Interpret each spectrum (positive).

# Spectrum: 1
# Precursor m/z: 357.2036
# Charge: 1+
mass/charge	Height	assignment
81.069	3
90.977	13
137.902	3
220.934	9
294.214	9
321.182	9
339.193	71	C20H28NaO3+ (loss of H2O)
357.203	100	precursor
Result: Tentative composition C20H30NaO4+. Estimated probability 0.58. Retention 4.0 min.

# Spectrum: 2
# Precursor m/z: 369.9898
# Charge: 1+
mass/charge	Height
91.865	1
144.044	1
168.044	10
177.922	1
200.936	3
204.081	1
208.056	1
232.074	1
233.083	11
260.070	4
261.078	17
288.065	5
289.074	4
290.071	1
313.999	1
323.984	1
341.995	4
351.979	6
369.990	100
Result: Neutral losses: H2O to 351.979, CO to 341.995. No formula scored well. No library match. Retention 4.1 min.

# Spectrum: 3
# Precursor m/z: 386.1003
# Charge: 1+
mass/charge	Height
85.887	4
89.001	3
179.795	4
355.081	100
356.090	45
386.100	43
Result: Neutral losses: CH2O to 356.090. Tentative formulas, best first: C16H21NO8P+ (74% of fragment height); C17H21ClNO7+ (74% of fragment height). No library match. Retention 4.1 min.

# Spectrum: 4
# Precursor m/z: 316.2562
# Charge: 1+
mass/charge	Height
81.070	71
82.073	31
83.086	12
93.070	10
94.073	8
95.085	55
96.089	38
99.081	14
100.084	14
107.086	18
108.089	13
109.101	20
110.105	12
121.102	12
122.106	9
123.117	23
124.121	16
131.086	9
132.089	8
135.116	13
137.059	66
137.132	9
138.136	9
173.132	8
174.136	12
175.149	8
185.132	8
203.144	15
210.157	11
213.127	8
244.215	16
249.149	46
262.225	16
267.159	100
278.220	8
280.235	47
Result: Tentative composition C18H35O4+. What was isolated is the M+1 isotope of that ion. Retention 4.2 min.

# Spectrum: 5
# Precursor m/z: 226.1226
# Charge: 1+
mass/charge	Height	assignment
84.960	7
91.054	100	C7H7+
117.979	3
143.997	6
148.076	6	C9H10NO+ (loss of C6H6)
161.970	5
162.007	7
181.101	11	C14H13+ (loss of CH3NO)
226.123	14	precursor
Result: Tentative composition C15H16NO+. This scan alone may not settle the call. Estimated probability 0.80. Retention 4.2 min.

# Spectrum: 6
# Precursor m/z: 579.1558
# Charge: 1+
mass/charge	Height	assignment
146.024	3
266.082	4	C16H12NO3+
292.062	4
314.081	23	C20H12NO3+
387.113	10	C26H15N2O2+
405.123	32	C26H17N2O3+
413.128	4	C28H17N2O2+
433.118	100	C27H17N2O4+
535.162	4
561.143	3
579.154	6	precursor
Result: Tentative composition C36H23N2O6+. Estimated probability 0.73. Retention 4.2 min.

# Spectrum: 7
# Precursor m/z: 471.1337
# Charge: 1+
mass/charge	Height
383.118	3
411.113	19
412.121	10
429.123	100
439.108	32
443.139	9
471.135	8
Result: Neutral losses: CH4O to 439.108, C2H2O to 429.123, C2H4O2 to 411.113. Tentative formulas, best first: C17H27O15+ (100% of fragment height); C21H29O8P2+ (100% of fragment height); C30H19N2O4+ (100% of fragment height). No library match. Retention 4.4 min.

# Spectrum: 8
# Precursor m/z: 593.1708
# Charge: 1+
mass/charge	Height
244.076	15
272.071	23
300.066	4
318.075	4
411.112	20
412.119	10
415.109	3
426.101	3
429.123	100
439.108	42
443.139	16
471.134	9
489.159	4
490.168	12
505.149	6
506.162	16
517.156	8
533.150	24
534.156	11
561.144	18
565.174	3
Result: Neutral losses: CH4O to 561.144, C2H4O2 to 533.150. Tentative formulas, best first: C37H25N2O6+ (94% of fragment height). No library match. Retention 4.4 min.

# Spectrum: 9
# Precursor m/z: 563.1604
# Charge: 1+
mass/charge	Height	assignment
107.049	5	C7H7O+
147.055	3
233.083	4
234.091	10	C16H12NO+
246.092	6	C17H12NO+
260.070	4
261.080	5
262.086	8	C17H12NO2+
274.086	9	C18H12NO2+
314.082	6	C20H12NO3+
359.216	5
361.133	7	C25H17N2O+
362.121	7
384.125	4
385.136	17
389.128	8	C26H17N2O2+
390.113	8	C26H16NO3+
401.129	8	C27H17N2O2+
413.128	8	C28H17N2O2+
417.124	12	C27H17N2O3+
418.108	5	C27H16NO4+
425.129	4	C29H17N2O2+
429.126	5
441.125	6
479.175	9	C33H23N2O2+ (loss of C3O3)
489.159	6	C34H21N2O2+ (loss of C2H2O3)
490.166	5
491.176	14	C34H23N2O2+ (loss of C2O3)
507.171	37	C34H23N2O3+ (loss of C2O2)
517.156	20	C35H21N2O3+ (loss of CH2O2)
518.163	4
519.171	10	C35H23N2O3+ (loss of CO2)
535.166	100	C35H23N2O4+ (loss of CO)
545.149	8	C36H21N2O4+ (loss of H2O)
563.160	86	precursor
Result: Tentative composition C36H23N2O5+. Estimated probability 0.62. Retention 4.5 min.

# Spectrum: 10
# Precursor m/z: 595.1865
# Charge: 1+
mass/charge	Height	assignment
107.049	5	C7H7O+
137.060	3
234.091	8	C16H12NO+
246.091	11	C17H12NO+
274.086	100	C18H12NO2+
373.135	5
379.119	6	C22H19O6+
385.133	7	C27H17N2O+
389.130	12	C26H17N2O2+
390.112	3
401.129	19	C27H17N2O2+
429.123	30	C28H17N2O3+
441.126	5
489.150	28
490.167	64	C34H22N2O2+•
507.171	8	C34H23N2O3+ (loss of C3H4O3)
517.154	54	C35H21N2O3+ (loss of C2H6O3)
518.162	46	C35H22N2O3+•
535.165	15	C35H23N2O4+ (loss of C2H4O2)
545.148	5	C36H21N2O4+ (loss of CH6O2)
549.182	10	C36H25N2O4+ (loss of CH2O2)
577.176	62	C37H25N2O5+ (loss of H2O)
595.187	23	precursor
Result: C37H27N2O6+; most likely C37H26N2O6 as [M+H]+. No structure assigned. Class: Indoles and derivatives. Estimated probability 0.88. Retention 4.5 min.

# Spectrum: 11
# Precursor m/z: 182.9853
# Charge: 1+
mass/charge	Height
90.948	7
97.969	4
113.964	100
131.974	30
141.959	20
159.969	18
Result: Reads as inorganic or metal-containing ion. Estimated probability 0.80. Retention 4.6 min.

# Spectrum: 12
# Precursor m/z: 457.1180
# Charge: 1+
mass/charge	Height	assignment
144.044	8	C9H6NO+
296.896	4
311.079	4
314.082	16	C20H12NO3+
346.123	5
356.132	6
358.122	4
372.125	12	C26H16N2O+•
373.134	44	C26H17N2O+ (loss of C3O3)
380.332	4
382.471	3
383.118	12	C27H15N2O+ (loss of C2H2O3)
401.128	47	C27H17N2O2+ (loss of C2O2)
411.112	16	C28H15N2O2+ (loss of CH2O2)
412.120	6
429.123	100	C28H17N2O3+ (loss of CO)
457.118	67	precursor
Result: C29H17N2O4+; most likely C29H16N2O4 as [M+H]+. No structure assigned. Estimated probability 0.81. Retention 4.6 min.

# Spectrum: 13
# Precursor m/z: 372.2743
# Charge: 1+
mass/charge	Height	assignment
81.070	3
91.868	6
137.060	29	C8H9O2+
149.096	3
231.174	8
249.185	9
277.180	100	C17H25O3+ (loss of C3H13NO2)
277.211	6
295.190	26	C17H27O4+ (loss of C3H11NO)
313.145	4
331.158	6
Result: Tentative composition C20H38NO5+. Estimated probability 0.62. Retention 4.6 min.

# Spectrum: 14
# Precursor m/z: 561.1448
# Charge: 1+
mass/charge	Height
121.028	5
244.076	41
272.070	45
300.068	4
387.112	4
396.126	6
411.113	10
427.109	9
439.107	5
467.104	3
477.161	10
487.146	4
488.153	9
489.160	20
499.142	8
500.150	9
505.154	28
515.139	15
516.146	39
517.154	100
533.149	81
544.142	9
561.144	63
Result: Neutral losses: CO to 533.149, CO2 to 517.154, CH2O2 to 515.139. Tentative formulas, best first: C17H30N4O15P+ (100% of fragment height). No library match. Retention 4.7 min.

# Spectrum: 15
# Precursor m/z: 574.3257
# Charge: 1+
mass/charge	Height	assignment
81.070	10	C6H9+
83.086	8	C6H11+
85.101	11	C6H13+
95.086	16	C7H11+
97.101	6	C7H13+
109.101	11	C8H13+
123.117	4
239.237	23	C16H31O+
257.247	5	C16H33O2+
313.274	100	C19H37O3+
331.285	7	C19H39O4+
Result: A weak lead: SQMG 16:0, C25H48O11S, [M+NH4]+. Estimated probability 0.59. Retention 4.7 min.

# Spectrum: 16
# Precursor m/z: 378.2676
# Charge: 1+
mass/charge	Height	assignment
81.070	9	C6H9+
83.086	12	C6H11+
93.070	8	C7H9+
95.085	6	C7H11+
97.101	8	C7H13+
105.996	14	C2H4NO2S+
107.086	9	C8H11+
121.101	8
124.006	100	C2H6NO3S+
135.117	9	C10H15+
149.134	7
150.022	7	C4H8NO3S+
164.038	6	C5H10NO3S+
168.866	6
195.971	11
217.847	5
263.960	5
360.257	45	C19H38NO3S+ (loss of H2O)
378.265	36	precursor
Result: Tentative composition C19H40NO4S+. Estimated probability 0.57. Retention 4.8 min.

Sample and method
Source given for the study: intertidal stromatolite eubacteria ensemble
Instrument: Q Exactive
Preparation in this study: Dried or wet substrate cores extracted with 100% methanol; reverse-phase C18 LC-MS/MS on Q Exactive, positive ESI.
Sample metadata: time: day 2; method: C18 reverse phase, positive ESI, Q Exactive; material: stromatolite substrate core; extract: methanol (100%); setting: Lower of pool; core depth: middle
Data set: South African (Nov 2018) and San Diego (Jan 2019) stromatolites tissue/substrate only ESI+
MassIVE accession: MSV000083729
